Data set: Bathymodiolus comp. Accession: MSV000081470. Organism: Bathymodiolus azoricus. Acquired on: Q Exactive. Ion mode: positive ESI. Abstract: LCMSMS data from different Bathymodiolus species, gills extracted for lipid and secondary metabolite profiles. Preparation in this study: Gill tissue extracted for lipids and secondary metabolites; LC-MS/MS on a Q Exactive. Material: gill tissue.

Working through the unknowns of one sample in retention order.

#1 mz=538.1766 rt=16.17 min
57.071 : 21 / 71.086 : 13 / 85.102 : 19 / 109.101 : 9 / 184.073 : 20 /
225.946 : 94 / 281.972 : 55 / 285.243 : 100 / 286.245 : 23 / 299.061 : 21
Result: By mass alone: 109.101 C8H13+, 85.102 C6H13+, 71.086 C5H11+, 57.071 C4H9+.

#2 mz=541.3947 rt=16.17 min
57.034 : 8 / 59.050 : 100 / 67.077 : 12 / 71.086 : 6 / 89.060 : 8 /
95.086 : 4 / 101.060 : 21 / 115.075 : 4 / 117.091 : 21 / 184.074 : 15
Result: Likely PPG (9), CC(O)COC(C)COC(C)COC(C)COC(C)COC(C)COC(C)COC(C)COC(C)CO or a close isomer (C27H56O10, [M+H]+). Estimated probability 0.77.
Structure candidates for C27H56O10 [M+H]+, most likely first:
  PPG (9), CC(O)COC(C)COC(C)COC(C)COC(C)COC(C)COC(C)COC(C)COC(C)CO (0.44)
  something else (0.56)
Annotated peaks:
  57.034: C3H5O+
  59.050: C3H7O+
  71.086: C5H11+
  89.060: C4H9O2+
  101.060: C5H9O2+
  117.091: C6H13O2+
  184.074: C9H12O4+•

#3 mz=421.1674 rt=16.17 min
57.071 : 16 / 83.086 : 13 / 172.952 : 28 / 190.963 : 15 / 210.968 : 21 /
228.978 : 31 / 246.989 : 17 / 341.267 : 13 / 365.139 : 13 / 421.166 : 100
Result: By mass alone: 83.086 C6H11+, 57.071 C4H9+.

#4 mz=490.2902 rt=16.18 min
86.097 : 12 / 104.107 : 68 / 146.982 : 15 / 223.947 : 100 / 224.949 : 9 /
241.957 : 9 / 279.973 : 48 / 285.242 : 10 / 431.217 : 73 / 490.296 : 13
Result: Composition C22H46NNaO7P+; not identified further. Likely class: Glycerophospholipids. Estimated probability 1.00.
Annotated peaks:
  86.097: C5H12N+
  104.107: C5H14NO+
  146.982: C2H5NaO4P+
  285.242: C17H33O3+
  431.217: C19H37NaO7P+ (C3H9N lost)
  490.296: C22H46NNaO7P+ precursor

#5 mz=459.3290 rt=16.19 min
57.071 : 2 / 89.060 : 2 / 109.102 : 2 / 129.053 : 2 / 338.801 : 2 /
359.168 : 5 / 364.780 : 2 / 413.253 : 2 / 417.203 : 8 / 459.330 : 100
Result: Best ion formula, uncertain: C23H48NaO7+.

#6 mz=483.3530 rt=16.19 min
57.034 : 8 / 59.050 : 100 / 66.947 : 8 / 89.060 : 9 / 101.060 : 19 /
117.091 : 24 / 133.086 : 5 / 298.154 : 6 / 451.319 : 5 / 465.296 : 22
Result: [M+H]+ of C24H50O9; best candidate, uncertain: PPG (8), CC(O)COC(C)COC(C)COC(C)COC(C)COC(C)COC(C)COC(C)CO. Likely class: Organooxygen compounds. Estimated probability 0.56.
Structure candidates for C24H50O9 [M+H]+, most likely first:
  PPG (8), CC(O)COC(C)COC(C)COC(C)COC(C)COC(C)COC(C)COC(C)CO (0.56)
  something else (0.44)
Annotated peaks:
  57.034: C3H5O+
  59.050: C3H7O+
  89.060: C4H9O2+
  101.060: C5H9O2+
  117.091: C6H13O2+
  133.086: C6H13O3+

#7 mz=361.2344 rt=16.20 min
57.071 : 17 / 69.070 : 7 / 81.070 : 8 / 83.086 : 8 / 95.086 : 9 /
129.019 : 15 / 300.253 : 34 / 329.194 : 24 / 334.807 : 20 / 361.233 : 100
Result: By mass alone: 95.086 C7H11+, 83.086 C6H11+, 81.070 C6H9+, 69.070 C5H9+, 57.071 C4H9+.

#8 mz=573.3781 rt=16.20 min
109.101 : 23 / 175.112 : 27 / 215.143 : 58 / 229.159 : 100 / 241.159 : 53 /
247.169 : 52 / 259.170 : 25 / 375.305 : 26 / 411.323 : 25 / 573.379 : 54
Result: Ion C34H53O7+, likely [M+H]+ of C34H52O7; structure open. Estimated probability 0.82.
Annotated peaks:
  109.101: C8H13+
  175.112: C12H15O+
  215.143: C15H19O+
  229.159: C16H21O+
  241.159: C17H21O+
  247.169: C16H23O2+
  259.170: C17H23O2+
  375.305: C28H39+
  573.379: C34H53O7+ precursor

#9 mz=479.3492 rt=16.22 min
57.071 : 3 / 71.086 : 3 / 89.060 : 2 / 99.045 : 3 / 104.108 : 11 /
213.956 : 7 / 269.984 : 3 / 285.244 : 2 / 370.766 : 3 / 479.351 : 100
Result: By mass alone: 104.108 C5H14NO+, 99.045 C5H7O2+, 89.060 C4H9O2+, 71.086 C5H11+, 57.071 C4H9+. Commonly read as 104.108 (choline), 89.060 (polyethylene glycol unit), though other structures fit.

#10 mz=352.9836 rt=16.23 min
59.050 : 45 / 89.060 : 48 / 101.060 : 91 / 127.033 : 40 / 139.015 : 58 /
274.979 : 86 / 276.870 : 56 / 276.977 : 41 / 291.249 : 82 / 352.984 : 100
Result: By mass alone: 101.060 C5H9O2+, 89.060 C4H9O2+, 59.050 C3H7O+. Commonly read as 89.060 (polyethylene glycol unit), though other structures fit.

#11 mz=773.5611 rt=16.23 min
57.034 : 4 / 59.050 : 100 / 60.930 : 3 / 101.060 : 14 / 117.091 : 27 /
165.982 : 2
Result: Likely CC(O)COC(C)COC(C)COC(C)COC(C)COC(C)COC(C)COC(C)COC(C)COC(C)COC(C)COC(C)COC(C)CO (C39H80O14, [M+H]+). Likely class: Organooxygen compounds. Estimated probability 0.77.
Structure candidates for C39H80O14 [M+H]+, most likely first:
  CC(O)COC(C)COC(C)COC(C)COC(C)COC(C)COC(C)COC(C)COC(C)COC(C)COC(C)COC(C)COC(C)CO (0.77)
  something else (0.23)
Annotated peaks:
  57.034: C3H5O+
  59.050: C3H7O+
  101.060: C5H9O2+
  117.091: C6H13O2+

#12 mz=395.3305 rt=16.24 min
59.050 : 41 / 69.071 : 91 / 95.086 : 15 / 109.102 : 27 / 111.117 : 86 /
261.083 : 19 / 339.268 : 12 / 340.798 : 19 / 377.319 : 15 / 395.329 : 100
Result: Ranked ion formulas (unconfirmed): C28H43O+ (55% of fragment height). If C28H43O+: peaks explained: 111.117 C8H15+, 109.102 C8H13+, 95.086 C7H11+, 69.071 C5H9+, 59.050 C3H7O+.

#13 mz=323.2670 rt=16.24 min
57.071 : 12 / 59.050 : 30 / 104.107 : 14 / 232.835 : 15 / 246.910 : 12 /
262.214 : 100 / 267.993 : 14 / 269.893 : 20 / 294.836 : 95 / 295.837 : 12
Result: By mass alone: 104.107 C5H14NO+, 59.050 C3H7O+, 57.071 C4H9+.

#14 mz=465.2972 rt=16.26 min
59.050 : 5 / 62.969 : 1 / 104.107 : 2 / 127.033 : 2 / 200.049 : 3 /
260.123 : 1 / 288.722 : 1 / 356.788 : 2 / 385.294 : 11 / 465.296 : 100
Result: By mass alone: 104.107 C5H14NO+, 59.050 C3H7O+. Commonly read as 104.107 (choline), though other structures fit.

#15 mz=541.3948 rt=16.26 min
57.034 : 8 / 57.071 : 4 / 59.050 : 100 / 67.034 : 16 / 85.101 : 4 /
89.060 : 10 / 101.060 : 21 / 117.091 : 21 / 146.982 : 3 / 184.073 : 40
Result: By mass alone: 117.091 C6H13O2+, 101.060 C5H9O2+, 89.060 C4H9O2+, 59.050 C3H7O+, 57.034 C3H5O+.
